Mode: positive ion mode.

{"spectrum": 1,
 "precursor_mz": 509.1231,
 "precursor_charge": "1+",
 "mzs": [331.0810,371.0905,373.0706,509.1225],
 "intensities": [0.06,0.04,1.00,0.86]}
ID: Tentative formulas, best first: C30H21O8+ 0.82. Assuming C30H21O8+: main product ions: 373.0706 C22H13O6+, 371.0905 C23H15O5+. Retention 10.6 min.

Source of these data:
Sample origin: Sorghum bicolor
Instrument: Orbitrap Fusion
Sample: method: HSS T3 reversed-phase LC, positive ESI, Orbitrap Fusion; strain: accession PI56; material: root
Title: Sorghum Root Metabolomics
MassIVE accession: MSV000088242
